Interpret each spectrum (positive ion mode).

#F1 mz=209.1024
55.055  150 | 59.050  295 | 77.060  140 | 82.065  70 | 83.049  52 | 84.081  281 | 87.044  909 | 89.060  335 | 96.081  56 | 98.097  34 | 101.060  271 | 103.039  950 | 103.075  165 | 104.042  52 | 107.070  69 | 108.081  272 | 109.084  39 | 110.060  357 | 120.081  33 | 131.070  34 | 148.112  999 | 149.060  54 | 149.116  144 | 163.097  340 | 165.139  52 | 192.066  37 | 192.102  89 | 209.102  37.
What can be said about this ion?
Losses from the precursor: CH2O2 to 163.097, C5H8O4 to 77.060. Low-mass fragments fit 110.060 C6H8NO+, 103.039 C4H7O3+, 87.044 C4H7O2+. tR 0.6 min.

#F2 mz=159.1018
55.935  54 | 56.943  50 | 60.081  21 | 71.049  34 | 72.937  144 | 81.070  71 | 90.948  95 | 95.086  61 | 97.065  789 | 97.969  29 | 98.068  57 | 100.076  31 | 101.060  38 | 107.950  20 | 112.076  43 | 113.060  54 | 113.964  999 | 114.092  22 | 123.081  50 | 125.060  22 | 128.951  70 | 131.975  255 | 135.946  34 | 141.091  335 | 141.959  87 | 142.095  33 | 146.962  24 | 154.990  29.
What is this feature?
Losses from the precursor: H2O to 141.091. Peaks explained: 141.091 C8H13O2+, 123.081 C8H11O+, 113.060 C6H9O2+, 97.065 C6H9O+, 95.086 C7H11+, 81.070 C6H9+. Likely formula C8H14O3 ([M+H]+, ion C8H15O3+). Some main peaks are unassigned, so the spectrum may be mixed. tR 0.7 min.

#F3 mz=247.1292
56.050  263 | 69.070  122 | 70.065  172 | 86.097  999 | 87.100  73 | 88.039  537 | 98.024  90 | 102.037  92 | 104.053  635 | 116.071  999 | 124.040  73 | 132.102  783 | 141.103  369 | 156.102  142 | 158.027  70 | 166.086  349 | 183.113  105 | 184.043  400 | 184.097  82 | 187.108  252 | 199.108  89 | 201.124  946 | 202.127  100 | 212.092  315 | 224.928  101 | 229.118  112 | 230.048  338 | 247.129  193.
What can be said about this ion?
Losses from the precursor: H2O to 229.118, H2O + NH3 to 212.092, CH2O2 to 201.124, C2H4O2 to 187.108. Main product ions: 201.124 C9H17N2O3+, 116.071 C5H10NO2+, 86.097 C5H12N+. Tentatively Asp-Ile, CCC(C)C(NC(=O)C(N)CC(=O)O)C(=O)O or a related isomer (C10H18N2O5, [M+H]+). Class: Carboxylic acids and derivatives. tR 0.6 min.
Chance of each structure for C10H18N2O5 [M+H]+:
Asp-Ile, CCC(C)C(NC(=O)C(N)CC(=O)O)C(=O)O, p=0.62
aspartylleucine, CC(C)CC(NC(=O)C(N)CC(=O)O)C(=O)O, p=0.11
none of these, p=0.27

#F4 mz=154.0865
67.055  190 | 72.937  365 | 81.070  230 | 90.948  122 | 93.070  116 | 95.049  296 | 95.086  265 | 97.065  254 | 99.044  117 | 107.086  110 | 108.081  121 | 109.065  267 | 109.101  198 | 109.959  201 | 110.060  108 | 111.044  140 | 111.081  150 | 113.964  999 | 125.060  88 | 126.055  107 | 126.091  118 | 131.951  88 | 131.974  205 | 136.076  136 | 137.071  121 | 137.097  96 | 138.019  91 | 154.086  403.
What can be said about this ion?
Losses from the precursor: H2O to 136.076, HNCO to 111.081, CH3NO to 109.065, CH2O2 to 108.081. Assigned ions: 109.065 C7H9O+, 97.065 C6H9O+, 95.086 C7H11+, 95.049 C6H7O+. Ion formula C8H12NO2+; adduct and structure open. tR 0.7 min.

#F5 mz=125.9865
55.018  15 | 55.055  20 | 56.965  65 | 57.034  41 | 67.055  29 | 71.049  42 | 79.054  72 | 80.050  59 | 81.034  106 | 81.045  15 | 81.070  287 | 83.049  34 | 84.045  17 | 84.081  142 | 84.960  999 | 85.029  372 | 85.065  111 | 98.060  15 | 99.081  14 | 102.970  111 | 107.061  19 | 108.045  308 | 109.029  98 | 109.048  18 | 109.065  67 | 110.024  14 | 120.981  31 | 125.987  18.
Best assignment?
Reads as calcium adduct ion (CaC3H4NO2+). tR 0.6 min.

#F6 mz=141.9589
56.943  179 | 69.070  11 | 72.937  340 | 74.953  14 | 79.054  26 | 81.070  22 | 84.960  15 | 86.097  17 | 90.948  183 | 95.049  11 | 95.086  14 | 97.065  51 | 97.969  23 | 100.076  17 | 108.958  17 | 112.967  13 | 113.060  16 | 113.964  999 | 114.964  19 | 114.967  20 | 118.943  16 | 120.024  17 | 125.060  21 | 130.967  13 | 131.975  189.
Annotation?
Likely inorganic or metal-containing ion. tR 0.6 min.

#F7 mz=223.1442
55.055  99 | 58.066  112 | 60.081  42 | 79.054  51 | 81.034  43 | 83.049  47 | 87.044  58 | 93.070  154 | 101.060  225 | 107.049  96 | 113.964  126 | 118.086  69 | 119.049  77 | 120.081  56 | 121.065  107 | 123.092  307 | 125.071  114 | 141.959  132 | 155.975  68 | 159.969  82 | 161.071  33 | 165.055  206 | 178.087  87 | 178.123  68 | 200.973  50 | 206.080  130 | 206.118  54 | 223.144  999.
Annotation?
Losses from the precursor: NH3 to 206.118, CH3NO to 178.123, C2H7N to 178.087. Assigned ions: 125.071 C6H9N2O+, 123.092 C7H11N2+, 101.060 C5H9O2+, 93.070 C7H9+. Ion formula probably C12H19N2O2+. tR 0.7 min.

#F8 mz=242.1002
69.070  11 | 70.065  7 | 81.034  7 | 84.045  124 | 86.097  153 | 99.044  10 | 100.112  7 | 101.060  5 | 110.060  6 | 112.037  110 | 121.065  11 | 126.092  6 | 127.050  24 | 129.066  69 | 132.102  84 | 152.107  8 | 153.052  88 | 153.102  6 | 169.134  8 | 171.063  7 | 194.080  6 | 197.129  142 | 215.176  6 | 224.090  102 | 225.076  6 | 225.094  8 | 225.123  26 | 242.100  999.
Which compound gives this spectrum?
Losses from the precursor: H2O to 224.090. Main product ions: 224.090 C9H15NNaO4+, 112.037 C3H7NNaO2+, 86.097 C5H12N+, 84.045 C4H6NO+. Tentatively pantothenic acid, CC(C)(CO)C(O)C(=O)NCCC(=O)O (C9H17NO5, [M+Na]+). tR 0.6 min.
Chance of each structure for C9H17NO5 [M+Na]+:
pantothenic acid, CC(C)(CO)C(O)C(=O)NCCC(=O)O, p=0.60
none of these, p=0.40

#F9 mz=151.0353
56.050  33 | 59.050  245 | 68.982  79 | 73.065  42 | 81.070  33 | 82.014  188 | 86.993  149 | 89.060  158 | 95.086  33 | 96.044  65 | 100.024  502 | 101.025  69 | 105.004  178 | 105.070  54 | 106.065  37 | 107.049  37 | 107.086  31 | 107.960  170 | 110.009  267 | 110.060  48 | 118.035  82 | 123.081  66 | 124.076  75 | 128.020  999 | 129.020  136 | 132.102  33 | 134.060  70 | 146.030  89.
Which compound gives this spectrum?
Reads as magnesium adduct ion (MgC5H7N2O2+). tR 0.8 min.

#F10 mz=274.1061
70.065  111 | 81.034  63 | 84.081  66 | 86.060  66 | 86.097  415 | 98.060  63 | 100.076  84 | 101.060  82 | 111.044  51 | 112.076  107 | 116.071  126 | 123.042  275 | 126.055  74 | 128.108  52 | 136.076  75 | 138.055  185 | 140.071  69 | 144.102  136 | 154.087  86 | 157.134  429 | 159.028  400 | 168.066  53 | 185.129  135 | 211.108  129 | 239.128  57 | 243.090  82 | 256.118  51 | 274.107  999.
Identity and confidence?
Ion formula probably C13H17NNaO4+. This ion alone may not settle the call. tR 0.6 min.

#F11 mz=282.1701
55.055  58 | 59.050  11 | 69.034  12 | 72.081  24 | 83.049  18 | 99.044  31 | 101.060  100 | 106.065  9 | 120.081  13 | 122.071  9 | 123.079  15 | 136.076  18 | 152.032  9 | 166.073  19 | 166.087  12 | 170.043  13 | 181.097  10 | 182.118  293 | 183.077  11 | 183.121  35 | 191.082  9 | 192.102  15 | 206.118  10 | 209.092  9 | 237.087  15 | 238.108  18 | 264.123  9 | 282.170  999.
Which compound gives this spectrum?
Ion formula probably C15H24NO4+. The call may need more than this one scan. tR 0.7 min.

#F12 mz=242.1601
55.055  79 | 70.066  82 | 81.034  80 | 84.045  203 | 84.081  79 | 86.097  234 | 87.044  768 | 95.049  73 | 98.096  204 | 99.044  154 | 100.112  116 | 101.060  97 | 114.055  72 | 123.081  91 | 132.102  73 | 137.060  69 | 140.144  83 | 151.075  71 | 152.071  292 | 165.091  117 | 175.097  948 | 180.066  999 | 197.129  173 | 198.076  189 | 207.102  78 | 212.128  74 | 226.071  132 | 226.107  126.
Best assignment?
Ion formula probably C9H24NO6+. This scan alone may not settle the call. tR 0.8 min.

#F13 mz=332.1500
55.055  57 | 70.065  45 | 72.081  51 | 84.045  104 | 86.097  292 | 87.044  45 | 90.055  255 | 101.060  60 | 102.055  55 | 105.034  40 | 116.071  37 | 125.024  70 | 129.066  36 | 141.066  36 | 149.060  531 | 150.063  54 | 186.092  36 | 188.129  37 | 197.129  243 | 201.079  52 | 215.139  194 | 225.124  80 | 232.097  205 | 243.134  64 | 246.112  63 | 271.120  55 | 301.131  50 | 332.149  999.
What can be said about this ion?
Fragment formulas: 149.060 C9H9O2+, 86.097 C5H12N+. Ion formula probably C18H22NO5+. tR 0.7 min.
Chance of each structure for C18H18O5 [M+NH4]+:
Diethylene glycol dibenzoate, O=C(OCCOCCOC(=O)c1ccccc1)c1ccccc1, p=0.12
none of these, p=0.88

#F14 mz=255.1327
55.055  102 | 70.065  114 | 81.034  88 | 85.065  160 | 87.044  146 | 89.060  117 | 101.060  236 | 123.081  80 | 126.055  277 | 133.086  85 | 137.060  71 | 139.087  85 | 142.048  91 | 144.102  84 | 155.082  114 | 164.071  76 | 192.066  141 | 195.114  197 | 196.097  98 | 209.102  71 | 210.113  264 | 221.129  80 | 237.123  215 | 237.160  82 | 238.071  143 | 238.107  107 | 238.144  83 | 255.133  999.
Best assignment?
Losses from the precursor: NH3 to 238.107, H2O to 237.123. Ion formula probably C12H19N2O4+. This scan alone may not settle the call. tR 0.6 min.

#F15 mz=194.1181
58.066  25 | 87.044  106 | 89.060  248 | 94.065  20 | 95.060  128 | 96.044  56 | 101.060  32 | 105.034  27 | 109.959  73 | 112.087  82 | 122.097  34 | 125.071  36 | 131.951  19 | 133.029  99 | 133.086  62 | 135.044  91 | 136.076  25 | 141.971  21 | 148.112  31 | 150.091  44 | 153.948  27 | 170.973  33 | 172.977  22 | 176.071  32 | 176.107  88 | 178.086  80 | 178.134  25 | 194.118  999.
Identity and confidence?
Losses from the precursor: H2O to 176.107, CH2O2 to 148.112, C3H9N to 135.044. Ion formula probably C11H16NO2+. tR 0.7 min.

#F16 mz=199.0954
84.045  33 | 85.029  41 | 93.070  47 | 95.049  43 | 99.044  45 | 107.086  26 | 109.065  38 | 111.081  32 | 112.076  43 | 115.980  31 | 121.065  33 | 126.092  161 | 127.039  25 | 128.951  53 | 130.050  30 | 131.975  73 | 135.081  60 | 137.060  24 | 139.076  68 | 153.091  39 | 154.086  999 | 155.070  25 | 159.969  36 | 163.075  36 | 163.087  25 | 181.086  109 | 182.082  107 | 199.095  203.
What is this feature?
Low-mass fragments fit 154.086 C8H12NO2+, 135.081 C9H11O+, 126.092 C7H12NO+. tR 0.7 min.

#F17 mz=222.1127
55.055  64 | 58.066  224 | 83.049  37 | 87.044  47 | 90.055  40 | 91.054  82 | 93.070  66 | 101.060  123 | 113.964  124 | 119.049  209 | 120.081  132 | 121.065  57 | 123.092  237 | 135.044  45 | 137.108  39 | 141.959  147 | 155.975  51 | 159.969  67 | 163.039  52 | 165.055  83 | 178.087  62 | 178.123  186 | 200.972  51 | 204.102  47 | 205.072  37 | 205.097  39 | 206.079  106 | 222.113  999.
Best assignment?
Losses from the precursor: H2O to 204.102, CO2 to 178.123, C3H9N to 163.039, C5H7NO3 to 93.070. Likely formula C12H15NO3 ([M+H]+, ion C12H16NO3+). tR 0.7 min.

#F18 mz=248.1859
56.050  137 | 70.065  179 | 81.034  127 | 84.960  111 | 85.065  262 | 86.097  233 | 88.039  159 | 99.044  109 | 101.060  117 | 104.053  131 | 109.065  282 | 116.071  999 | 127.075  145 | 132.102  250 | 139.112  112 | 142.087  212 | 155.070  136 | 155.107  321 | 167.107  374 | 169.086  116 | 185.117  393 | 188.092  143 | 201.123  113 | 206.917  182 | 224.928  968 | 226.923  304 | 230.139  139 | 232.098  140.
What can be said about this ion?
Peaks explained: 185.117 C10H17O3+, 167.107 C10H15O2+, 155.107 C9H15O2+, 127.075 C7H11O2+, 109.065 C7H9O+, 85.065 C5H9O+. Ion formula probably C12H26NO4+. tR 0.8 min.

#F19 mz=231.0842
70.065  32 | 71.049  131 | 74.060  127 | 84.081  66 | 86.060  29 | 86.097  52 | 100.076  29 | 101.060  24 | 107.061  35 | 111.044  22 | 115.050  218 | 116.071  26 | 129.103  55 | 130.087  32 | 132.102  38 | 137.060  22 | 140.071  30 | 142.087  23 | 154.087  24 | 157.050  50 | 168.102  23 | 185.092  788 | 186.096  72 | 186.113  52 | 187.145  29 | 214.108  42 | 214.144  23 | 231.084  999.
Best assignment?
Ion formula probably C8H16NaO6+. The call may need more than this one scan. tR 0.6 min.

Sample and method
Organism or sample type: Homo sapiens
Mass spectrometer: Q Exactive
Study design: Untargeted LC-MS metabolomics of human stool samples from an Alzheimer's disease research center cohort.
Material: stool
Dataset: U19 Stanford ADRC Samples
